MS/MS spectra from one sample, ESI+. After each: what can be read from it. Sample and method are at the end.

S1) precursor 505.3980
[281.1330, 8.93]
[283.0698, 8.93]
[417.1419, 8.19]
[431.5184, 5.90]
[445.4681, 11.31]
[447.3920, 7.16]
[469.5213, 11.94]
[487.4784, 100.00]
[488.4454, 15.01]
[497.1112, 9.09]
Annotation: Tentative composition C30H53N2O4+. This scan alone may not settle the call. Observed at 64.8 min.

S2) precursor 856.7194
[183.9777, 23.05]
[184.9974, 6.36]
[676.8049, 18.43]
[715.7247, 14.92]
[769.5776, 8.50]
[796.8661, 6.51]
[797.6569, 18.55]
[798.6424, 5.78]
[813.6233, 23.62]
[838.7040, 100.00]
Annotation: Tentative composition C50H98NO9+. This scan alone may not settle the call. Observed at 64.5 min.

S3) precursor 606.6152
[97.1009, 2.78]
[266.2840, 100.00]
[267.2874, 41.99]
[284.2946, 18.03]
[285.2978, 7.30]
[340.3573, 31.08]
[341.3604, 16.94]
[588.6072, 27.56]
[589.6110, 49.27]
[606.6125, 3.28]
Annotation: Likely formula C40H79NO2 ([M+H]+, ion C40H80NO2+). Estimated probability 0.89. Observed at 64.2 min.
Structure candidates for C40H79NO2 [M+H]+, most likely first: N-[(E,2S,3R)-3-hydroxyoctadec-4-en-2-yl]docosanamide, CCCCCCCCCCCCCC=CC(O)C(C)NC(=O)CCCCCCCCCCCCCCCCCCCCC (0.30); other (0.70)
Peak assignments: 266.2840 = C18H36N+; 284.2946 = C18H38NO+; 340.3573 = C22H46NO+; 588.6072 = C40H78NO+ loss of H2O; 606.6125 = C40H80NO2+ (precursor)

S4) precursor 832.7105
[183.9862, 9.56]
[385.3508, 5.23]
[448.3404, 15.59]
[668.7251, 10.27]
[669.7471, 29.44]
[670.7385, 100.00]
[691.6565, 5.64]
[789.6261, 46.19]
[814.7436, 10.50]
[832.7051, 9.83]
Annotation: Tentative composition C48H96NO9+. What was isolated is the M+2 isotope of that ion. Observed at 63.6 min.

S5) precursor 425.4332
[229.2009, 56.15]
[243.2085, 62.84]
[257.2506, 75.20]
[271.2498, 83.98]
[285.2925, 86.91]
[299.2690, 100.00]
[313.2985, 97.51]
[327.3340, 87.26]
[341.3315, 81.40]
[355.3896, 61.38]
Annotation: Tentative composition C28H57O2+. Some main peaks are unassigned, so the spectrum may be mixed. Observed at 63.8 min.

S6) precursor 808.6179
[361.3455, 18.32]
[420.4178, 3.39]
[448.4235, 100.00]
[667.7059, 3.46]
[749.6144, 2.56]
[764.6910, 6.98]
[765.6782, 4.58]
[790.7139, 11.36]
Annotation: Composition C47H87NO7P+; not identified further. This scan alone may not settle the call. Observed at 63.5 min.

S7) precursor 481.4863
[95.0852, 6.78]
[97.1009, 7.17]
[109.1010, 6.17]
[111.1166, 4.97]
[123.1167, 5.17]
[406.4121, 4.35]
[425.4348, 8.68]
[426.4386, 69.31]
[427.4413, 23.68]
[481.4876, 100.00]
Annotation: Small ions: 123.1167 C9H15+, 111.1166 C8H15+, 109.1010 C8H13+, 97.1009 C7H13+, 95.0852 C7H11+. No formula scored well. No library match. Observed at 63.9 min.

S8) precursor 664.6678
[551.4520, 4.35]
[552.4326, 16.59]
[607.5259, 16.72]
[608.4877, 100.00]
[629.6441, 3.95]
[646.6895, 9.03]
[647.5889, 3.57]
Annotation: Likely inorganic or metal-containing ion. This scan alone may not settle the call. Estimated probability 0.78. Observed at 64.2 min.

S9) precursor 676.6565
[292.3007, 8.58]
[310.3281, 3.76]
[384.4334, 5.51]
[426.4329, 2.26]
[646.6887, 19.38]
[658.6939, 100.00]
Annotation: Likely inorganic or metal-containing ion. This scan alone may not settle the call. Estimated probability 0.78. Observed at 64.5 min.

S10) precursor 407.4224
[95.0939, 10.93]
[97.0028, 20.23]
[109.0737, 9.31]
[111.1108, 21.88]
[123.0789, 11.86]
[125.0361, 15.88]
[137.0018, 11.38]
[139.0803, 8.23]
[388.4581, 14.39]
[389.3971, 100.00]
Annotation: Composition C28H55O+; not identified further. This scan alone may not settle the call. Some main peaks are unassigned, so the spectrum may be mixed. Observed at 64.0 min.

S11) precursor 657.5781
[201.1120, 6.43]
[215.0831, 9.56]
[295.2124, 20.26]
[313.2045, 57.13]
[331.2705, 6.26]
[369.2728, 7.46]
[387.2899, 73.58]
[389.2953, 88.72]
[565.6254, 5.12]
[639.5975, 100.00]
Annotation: Composition C43H77O4+; not identified further. This scan alone may not settle the call. Some main peaks are unassigned, so the spectrum may be mixed. Observed at 64.1 min.

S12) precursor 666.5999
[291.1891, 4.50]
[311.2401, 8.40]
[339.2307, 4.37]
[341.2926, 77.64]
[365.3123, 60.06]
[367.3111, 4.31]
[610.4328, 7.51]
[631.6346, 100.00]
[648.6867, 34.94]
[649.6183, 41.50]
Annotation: Composition C41H80NO5+; not identified further. This scan alone may not settle the call. Some main peaks are unassigned, so the spectrum may be mixed. Observed at 63.9 min.

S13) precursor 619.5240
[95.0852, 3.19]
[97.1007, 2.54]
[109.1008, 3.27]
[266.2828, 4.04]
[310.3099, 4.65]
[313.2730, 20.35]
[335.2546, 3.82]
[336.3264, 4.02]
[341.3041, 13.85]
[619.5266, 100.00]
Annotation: Likely formula C37H72O5 ([M+Na]+, ion C37H72NaO5+). Estimated probability 0.87. Observed at 63.4 min.
Peak assignments: 95.0852 = C7H11+; 97.1007 = C7H13+; 109.1008 = C8H13+; 313.2730 = C19H37O3+; 335.2546 = C19H36NaO3+; 341.3041 = C21H41O3+; 619.5266 = C37H72NaO5+ (precursor)

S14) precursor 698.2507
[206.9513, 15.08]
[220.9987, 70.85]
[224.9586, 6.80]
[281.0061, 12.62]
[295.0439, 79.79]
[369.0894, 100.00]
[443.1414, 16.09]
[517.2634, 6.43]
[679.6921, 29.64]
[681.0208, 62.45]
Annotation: Likely siloxane background ion. This scan alone may not settle the call. Estimated probability 0.93. Observed at 64.0 min.

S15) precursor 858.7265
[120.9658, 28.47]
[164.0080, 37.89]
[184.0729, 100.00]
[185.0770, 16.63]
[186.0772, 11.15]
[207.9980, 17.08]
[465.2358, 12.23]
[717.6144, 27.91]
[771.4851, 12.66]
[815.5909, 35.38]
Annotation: Tentatively the lipid PC O-42:1 (C50H100NO7P, [M+H]+). Observed at 64.6 min.

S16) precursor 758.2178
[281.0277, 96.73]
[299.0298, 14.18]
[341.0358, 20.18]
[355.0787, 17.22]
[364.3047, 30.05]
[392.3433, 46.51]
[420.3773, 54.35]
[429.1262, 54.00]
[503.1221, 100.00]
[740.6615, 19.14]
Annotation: Likely siloxane background ion. This scan alone may not settle the call. Estimated probability 0.93. Observed at 63.8 min.

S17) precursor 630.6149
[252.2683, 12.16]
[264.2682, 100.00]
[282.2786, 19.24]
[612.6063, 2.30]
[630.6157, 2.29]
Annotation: Tentatively the lipid Cer 42:2;O2 (C42H81NO3, [M+H-H2O]+). Estimated probability 0.67. Observed at 63.9 min.
Peak assignments: 252.2683 = C17H34N+; 264.2682 = C18H34N+; 282.2786 = C18H36NO+; 630.6157 = C42H80NO2+ (precursor)

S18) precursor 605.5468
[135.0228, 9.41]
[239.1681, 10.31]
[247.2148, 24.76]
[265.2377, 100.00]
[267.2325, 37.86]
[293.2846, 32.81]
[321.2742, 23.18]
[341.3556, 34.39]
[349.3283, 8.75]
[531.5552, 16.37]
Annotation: Tentative composition C39H73O4+. This scan alone may not settle the call. Observed at 63.5 min.

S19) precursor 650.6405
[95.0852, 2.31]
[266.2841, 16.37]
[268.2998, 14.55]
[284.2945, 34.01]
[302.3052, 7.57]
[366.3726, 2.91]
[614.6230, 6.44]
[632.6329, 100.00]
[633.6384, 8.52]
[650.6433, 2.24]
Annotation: Tentatively the lipid Cer 42:1;O2 (C42H83NO3, [M+H]+). Estimated probability 0.67. Observed at 64.4 min.
Peak assignments: 266.2841 = C18H36N+; 268.2998 = C18H38N+; 284.2945 = C18H38NO+; 302.3052 = C18H40NO2+; 614.6230 = C42H80NO+ loss of 2 H2O; 632.6329 = C42H82NO2+ loss of H2O; 650.6433 = C42H84NO3+ (precursor)

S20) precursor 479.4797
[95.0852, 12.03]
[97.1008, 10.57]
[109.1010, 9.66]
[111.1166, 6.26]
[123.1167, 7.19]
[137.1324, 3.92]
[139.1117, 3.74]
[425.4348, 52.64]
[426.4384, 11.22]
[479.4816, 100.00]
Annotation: Tentative composition C32H63O2+. Estimated probability 0.58. Observed at 63.8 min.
Peak assignments: 95.0852 = C7H11+; 97.1008 = C7H13+; 109.1010 = C8H13+; 111.1166 = C8H15+; 123.1167 = C9H15+; 137.1324 = C10H17+; 139.1117 = C9H15O+; 425.4348 = C28H57O2+ loss of C4H6; 479.4816 = C32H63O2+ (precursor)

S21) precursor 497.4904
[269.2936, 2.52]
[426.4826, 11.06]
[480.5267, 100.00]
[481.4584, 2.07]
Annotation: Tentative composition C32H65O3+. Observed at 63.9 min.

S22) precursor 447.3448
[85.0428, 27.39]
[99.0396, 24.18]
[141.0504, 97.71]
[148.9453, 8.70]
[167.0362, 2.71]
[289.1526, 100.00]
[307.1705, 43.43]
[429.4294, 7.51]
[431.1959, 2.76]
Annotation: Tentative composition C28H47O4+. This scan alone may not settle the call. Some main peaks are unassigned, so the spectrum may be mixed. Observed at 64.7 min.

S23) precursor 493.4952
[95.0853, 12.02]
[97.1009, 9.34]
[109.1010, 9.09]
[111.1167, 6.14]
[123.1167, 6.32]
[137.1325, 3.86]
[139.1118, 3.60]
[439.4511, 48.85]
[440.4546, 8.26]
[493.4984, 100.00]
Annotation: Tentative composition C33H65O2+. This scan alone may not settle the call. Estimated probability 0.72. Observed at 64.8 min.
Peak assignments: 95.0853 = C7H11+; 97.1009 = C7H13+; 109.1010 = C8H13+; 111.1167 = C8H15+; 123.1167 = C9H15+; 137.1325 = C10H17+; 139.1118 = C9H15O+; 439.4511 = C29H59O2+ loss of C4H6; 493.4984 = C33H65O2+ (precursor)

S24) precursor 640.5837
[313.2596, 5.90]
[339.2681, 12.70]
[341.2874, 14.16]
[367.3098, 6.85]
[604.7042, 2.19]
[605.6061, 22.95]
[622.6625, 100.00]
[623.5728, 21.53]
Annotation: Composition C39H78NO5+; not identified further. This scan alone may not settle the call. Some main peaks are unassigned, so the spectrum may be mixed. Observed at 63.5 min.

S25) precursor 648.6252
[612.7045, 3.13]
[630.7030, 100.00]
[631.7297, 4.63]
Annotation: Composition C42H82NO3+; not identified further. This scan alone may not settle the call. Some main peaks are unassigned, so the spectrum may be mixed. Observed at 63.8 min.

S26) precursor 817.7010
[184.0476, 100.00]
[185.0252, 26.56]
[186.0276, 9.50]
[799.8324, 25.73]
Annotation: Tentative composition C47H96N2O6P+. What was isolated is the M+2 isotope of that ion. Observed at 63.6 min.

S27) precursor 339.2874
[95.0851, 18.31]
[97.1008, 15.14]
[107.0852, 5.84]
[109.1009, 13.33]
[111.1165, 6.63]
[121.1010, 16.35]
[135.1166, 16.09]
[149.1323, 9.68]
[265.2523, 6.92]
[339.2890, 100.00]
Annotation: Likely formula C21H40O4 ([M+H-H2O]+, ion C21H39O3+). Estimated probability 0.84. Observed at 63.6 min.
Peak assignments: 95.0851 = C7H11+; 97.1008 = C7H13+; 107.0852 = C8H11+; 109.1009 = C8H13+; 111.1165 = C8H15+; 121.1010 = C9H13+; 135.1166 = C10H15+; 149.1323 = C11H17+; 265.2523 = C18H33O+ loss of C3H6O2; 339.2890 = C21H39O3+ (precursor)

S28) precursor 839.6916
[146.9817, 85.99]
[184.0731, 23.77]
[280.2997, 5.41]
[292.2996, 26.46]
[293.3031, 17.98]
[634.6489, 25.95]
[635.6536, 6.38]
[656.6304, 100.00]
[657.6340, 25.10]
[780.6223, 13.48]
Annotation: Likely formula C47H97N2O6P ([M+Na]+, ion C47H97N2NaO6P+). Estimated probability 0.73. Observed at 64.3 min.
Peak assignments: 146.9817 = C2H5NaO4P+; 280.2997 = C19H38N+; 292.2996 = C20H38N+; 634.6489 = C42H84NO2+; 656.6304 = C42H83NNaO2+; 780.6223 = C44H88NNaO6P+ loss of C3H9N

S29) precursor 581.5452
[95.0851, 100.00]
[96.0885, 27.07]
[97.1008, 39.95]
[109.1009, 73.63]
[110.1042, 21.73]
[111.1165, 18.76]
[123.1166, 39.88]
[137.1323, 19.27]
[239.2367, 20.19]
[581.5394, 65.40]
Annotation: Small ions: 137.1323 C10H17+, 123.1166 C9H15+, 111.1165 C8H15+, 109.1009 C8H13+, 97.1008 C7H13+, 95.0851 C7H11+. Ranked ion formulas (unconfirmed): C37H73O4+, score 0.15. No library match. Observed at 63.5 min.

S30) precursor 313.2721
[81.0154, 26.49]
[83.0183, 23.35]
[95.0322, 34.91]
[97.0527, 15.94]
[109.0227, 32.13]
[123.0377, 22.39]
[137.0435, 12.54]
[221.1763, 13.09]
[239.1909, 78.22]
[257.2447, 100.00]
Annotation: Tentative composition C19H37O3+. This scan alone may not settle the call. Some main peaks are unassigned, so the spectrum may be mixed. Observed at 63.4 min.

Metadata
Sample origin: Homo sapiens
Acquired on: LTQ Orbitrap Velos
Sample metadata: treatment: MERS-CoV delta35 mutant infection; material: Calu-3 2B4 cells; method: lipidomics, positive mode; time: 3 hours
Project: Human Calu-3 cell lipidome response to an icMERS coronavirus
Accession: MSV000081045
